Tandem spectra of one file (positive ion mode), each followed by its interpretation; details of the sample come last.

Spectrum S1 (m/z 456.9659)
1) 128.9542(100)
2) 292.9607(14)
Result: Reads as inorganic or metal-containing ion. This scan alone may not settle the call. (p = 0.78). Elutes at 7.3 min. Collision energy 35.

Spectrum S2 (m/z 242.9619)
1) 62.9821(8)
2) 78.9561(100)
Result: Likely salt cluster ion: C4H7O5Na3K+. (p = 0.97). Elutes at 7.3 min. Collision energy 35.

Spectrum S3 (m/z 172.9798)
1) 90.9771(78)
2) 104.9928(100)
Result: Likely salt cluster ion: C3H4O4Na3+. (p = 0.97). Elutes at 7.3 min. Collision energy 35.

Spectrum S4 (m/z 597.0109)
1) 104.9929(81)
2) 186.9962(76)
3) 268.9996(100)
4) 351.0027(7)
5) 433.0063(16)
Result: Likely salt cluster ion: C14H21O14Na8+. (p = 0.94). Elutes at 7.3 min. Collision energy 35.

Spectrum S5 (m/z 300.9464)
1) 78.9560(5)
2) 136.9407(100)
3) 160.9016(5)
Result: Likely salt cluster ion: C6H9O6Na2K2+. (p = 0.97). Elutes at 7.2 min. Collision energy 35.

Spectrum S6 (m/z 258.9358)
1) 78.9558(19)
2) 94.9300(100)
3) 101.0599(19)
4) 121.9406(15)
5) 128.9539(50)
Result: Reads as inorganic or metal-containing ion. (p = 0.65). Elutes at 7.3 min. Collision energy 35.

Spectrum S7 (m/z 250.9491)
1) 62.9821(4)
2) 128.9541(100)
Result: Reads as inorganic or metal-containing ion. (p = 0.80). Elutes at 7.3 min. Collision energy 35.

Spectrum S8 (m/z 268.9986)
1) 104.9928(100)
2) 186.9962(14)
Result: Likely salt cluster ion: C6H9O6Na4+. (p = 0.97). Elutes at 7.3 min. Collision energy 35.

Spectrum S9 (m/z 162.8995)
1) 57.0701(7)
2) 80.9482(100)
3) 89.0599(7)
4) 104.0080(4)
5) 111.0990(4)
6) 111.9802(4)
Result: Unassigned. The spectrum may be mixed. Elutes at 7.3 min. Collision energy 35.

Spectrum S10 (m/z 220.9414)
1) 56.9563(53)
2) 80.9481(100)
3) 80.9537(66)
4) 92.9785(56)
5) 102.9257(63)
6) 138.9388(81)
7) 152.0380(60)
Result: Reads as inorganic or metal-containing ion. (p = 0.65). Elutes at 7.3 min. Collision energy 35.

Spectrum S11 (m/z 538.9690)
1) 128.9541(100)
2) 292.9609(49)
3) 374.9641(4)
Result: Reads as inorganic or metal-containing ion. (p = 0.80). Elutes at 7.3 min. Collision energy 35.

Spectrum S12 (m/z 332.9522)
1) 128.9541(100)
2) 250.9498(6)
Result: Reads as inorganic or metal-containing ion. This scan alone may not settle the call. (p = 0.78). Elutes at 7.3 min. Collision energy 35.

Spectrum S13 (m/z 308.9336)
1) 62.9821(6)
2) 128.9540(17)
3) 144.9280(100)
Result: Reads as inorganic or metal-containing ion. (p = 0.80). Elutes at 7.3 min. Collision energy 35.

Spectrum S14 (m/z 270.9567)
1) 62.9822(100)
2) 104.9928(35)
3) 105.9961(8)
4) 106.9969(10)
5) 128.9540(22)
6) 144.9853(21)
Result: Likely salt cluster ion: C5H7O6Na3K+. (p = 0.96) The spectrum may be mixed. Elutes at 7.3 min. Collision energy 35.

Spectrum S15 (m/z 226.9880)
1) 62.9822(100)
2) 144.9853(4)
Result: Likely salt cluster ion: C4H7O5Na4+. (p = 0.97). Elutes at 7.3 min. Collision energy 35.

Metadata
Organism: Vibrio cholerae
Instrument: Thermo Fusion Orbitrap
Genotype: wild type
Strain: N16961 background
Method: hilic pos
Material: bacterial cells
Sample metadata: sample source: Bacterial origin
Study: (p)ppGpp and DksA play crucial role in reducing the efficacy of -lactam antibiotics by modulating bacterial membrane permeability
